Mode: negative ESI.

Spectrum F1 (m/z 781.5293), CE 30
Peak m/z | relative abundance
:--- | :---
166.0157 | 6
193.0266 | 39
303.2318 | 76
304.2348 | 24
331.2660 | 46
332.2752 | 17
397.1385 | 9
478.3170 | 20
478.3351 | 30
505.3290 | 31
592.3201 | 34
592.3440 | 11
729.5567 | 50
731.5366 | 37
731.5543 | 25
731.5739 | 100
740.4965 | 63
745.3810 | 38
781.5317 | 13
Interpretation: Tentative composition C44H76O9P-. What was isolated is the M+2 isotope of that ion. The spectrum may be mixed. RT = 2.0 min

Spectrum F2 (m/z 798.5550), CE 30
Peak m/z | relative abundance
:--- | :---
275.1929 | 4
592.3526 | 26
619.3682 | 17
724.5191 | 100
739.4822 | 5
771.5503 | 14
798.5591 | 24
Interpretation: Tentative composition C44H81NO9P-. Likely class: Glycerophospholipids. This scan alone may not settle the call. RT = 2.0 min.
Peaks: m/z 724.5191 C41H75NO7P- loss of C3H6O2; m/z 771.5503 C43H80O9P- loss of HCN; m/z 798.5591 C44H81NO9P- precursor

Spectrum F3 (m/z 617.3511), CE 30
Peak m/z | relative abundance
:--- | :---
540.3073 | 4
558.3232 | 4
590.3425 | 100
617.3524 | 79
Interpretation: Losses from the precursor: HCN to 590.3425. RT = 2.0 min

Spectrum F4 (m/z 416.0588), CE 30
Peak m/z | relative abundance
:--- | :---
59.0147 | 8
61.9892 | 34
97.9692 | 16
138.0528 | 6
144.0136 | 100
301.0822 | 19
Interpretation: Fragments with one fitting formula: 59.0147 C2H3O2-. Tentative formulas, best first: C15H18N3O7S2-, score 0.10. The spectrum may be mixed. RT = 2.0 min

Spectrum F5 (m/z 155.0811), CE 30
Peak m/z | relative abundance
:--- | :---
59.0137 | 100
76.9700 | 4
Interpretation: Ion formula C7H11N2O2-; adduct and structure open. RT = 2.0 min.
Peaks: m/z 59.0137 C2H3O2- loss of C5H8N2

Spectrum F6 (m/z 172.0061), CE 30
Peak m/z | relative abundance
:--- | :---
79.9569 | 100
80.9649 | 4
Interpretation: C6H6NO3S-; most likely C6H7NO3S as [M-H]-. No structure assigned. RT = 2.0 min.
Chance of each structure for C6H7NO3S [M-H]-: Metanilic acid, Nc1cccc(S(=O)(=O)O)c1: 0.31; Sulfanilic acid, Nc1ccc(S(=O)(=O)O)cc1: 0.17; Aniline-2-sulfonic acid, Nc1ccccc1S(=O)(=O)O: 0.11; 7-azabicyclo[2.2.1]hepta-2,5-diene-2-sulfonic acid, O=S(=O)(O)C1=CC2C=CC1N2: 0.03; none of these: 0.38
Peaks: m/z 80.9649 HO3S- loss of C6H5N

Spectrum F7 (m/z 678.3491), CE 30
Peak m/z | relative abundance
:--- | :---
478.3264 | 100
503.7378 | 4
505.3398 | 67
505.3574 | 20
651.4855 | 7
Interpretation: Tentative formulas, best first: C35H52NO12-, score 0.31; C32H56NO12S-, score 0.12. RT = 2.0 min

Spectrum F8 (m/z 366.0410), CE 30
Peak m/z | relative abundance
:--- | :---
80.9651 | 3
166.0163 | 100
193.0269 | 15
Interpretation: Tentative formulas, best first: C19H12NO5S-, score 0.20. RT = 2.0 min

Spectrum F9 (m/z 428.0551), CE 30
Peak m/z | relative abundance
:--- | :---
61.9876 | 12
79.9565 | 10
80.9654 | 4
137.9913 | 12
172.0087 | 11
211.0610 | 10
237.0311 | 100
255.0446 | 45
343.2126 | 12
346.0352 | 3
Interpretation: Tentative formulas, best first: C19H14N3O7S-, score 0.14. RT = 2.0 min

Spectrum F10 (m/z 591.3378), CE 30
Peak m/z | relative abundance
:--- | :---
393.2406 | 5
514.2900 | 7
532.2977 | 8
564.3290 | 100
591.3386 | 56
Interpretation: Losses from the precursor: HCN to 564.3290. Tentative formulas, best first: C30H47N4O8-, score 0.09. RT = 2.0 min

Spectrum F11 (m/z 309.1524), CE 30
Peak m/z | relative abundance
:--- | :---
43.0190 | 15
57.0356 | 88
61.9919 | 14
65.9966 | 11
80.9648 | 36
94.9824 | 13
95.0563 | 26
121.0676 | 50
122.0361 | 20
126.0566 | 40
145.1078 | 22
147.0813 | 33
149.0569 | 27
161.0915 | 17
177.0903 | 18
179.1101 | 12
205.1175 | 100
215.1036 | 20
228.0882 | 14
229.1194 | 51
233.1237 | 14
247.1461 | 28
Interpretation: Fragments with one fitting formula: 161.0915 C6H13N2O3-, 57.0356 C3H5O-, 43.0190 C2H3O-. RT = 2.1 min

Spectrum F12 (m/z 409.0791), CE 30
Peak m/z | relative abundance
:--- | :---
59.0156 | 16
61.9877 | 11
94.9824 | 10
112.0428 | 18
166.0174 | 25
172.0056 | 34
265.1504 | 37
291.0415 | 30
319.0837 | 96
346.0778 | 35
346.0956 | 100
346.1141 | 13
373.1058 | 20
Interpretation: Fragments with one fitting formula: 59.0156 C2H3O2-. The spectrum may be mixed. RT = 2.1 min

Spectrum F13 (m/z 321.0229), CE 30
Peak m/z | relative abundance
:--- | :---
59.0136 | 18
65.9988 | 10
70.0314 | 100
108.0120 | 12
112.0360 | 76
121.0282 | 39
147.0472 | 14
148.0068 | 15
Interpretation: Fragments with one fitting formula: 70.0314 C3H4NO-, 59.0136 C2H3O2-. The spectrum may be mixed. RT = 2.1 min

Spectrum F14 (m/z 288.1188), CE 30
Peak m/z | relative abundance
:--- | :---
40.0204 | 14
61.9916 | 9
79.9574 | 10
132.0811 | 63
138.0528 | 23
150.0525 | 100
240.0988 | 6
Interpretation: Tentative formulas, best first: C11H18N3O6-, score 0.61. The first would be C11H19N3O6 as [M-H]-. If C11H18N3O6-: peaks explained: 240.0988 C10H14N3O4-, 150.0525 C3H8N3O4-, 132.0811 C9H10N-, 40.0204 C2H2N-. RT = 2.1 min

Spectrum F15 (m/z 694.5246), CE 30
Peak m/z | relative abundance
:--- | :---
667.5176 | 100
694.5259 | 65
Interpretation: Tentative composition C40H72NO8-. Another ion of the same compound would help confirm this. RT = 2.1 min.
Peaks: m/z 667.5176 C39H71O8- loss of HCN; m/z 694.5259 C40H72NO8- precursor

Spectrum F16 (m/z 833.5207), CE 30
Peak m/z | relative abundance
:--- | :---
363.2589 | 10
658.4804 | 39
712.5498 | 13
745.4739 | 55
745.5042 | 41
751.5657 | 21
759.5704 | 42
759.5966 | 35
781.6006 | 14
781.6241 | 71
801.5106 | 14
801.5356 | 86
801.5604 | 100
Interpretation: Tentative composition C43H78O13P-. The spectrum may be mixed. RT = 2.1 min

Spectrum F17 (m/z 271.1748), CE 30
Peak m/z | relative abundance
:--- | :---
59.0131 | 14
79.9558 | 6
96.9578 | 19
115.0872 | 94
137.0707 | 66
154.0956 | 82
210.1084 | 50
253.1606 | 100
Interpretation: Fragments with one fitting formula: 115.0872 C5H11N2O-, 59.0131 C2H3O2-. RT = 2.1 min

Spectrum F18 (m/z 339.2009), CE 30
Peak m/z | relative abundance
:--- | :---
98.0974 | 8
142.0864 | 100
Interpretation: Fragments with one fitting formula: 98.0974 C6H12N-. Tentative formulas, best first: C16H27N4O4-, score 0.21. RT = 2.2 min

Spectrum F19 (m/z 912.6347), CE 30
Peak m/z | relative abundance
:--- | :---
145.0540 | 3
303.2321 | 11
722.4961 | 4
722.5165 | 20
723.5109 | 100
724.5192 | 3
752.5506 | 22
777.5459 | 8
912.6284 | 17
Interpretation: Tentative composition C50H91NO11P-. Another ion of the same compound would help confirm this. The spectrum may be mixed. RT = 2.3 min.
Peaks: m/z 303.2321 C20H31O2-; m/z 722.4961 C37H73NO10P-; m/z 912.6284 C50H91NO11P- precursor

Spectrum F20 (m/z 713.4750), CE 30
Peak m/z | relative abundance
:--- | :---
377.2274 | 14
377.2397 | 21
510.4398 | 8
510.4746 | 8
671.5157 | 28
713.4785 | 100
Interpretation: Tentative composition C39H70O9P-. Another ion of the same compound would help confirm this. RT = 2.3 min

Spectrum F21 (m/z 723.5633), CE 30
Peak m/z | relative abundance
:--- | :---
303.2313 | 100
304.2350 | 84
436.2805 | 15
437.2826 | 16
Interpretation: Tentative formulas, best first: C38H80N2O8P-, score 0.14. RT = 2.3 min

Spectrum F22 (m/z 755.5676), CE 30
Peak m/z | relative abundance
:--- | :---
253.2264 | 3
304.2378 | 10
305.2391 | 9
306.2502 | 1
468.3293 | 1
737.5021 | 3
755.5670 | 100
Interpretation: Tentative formulas, best first: C42H80N2O7P-, score 0.08. RT = 2.3 min

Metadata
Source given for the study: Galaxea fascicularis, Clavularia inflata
MS platform: ABI Sciex 6600 TripleTOF
Method: HILIC, negative mode
Treatment: control (27 °C)
Time: 72 h
Material: whole coral holobiont
Sample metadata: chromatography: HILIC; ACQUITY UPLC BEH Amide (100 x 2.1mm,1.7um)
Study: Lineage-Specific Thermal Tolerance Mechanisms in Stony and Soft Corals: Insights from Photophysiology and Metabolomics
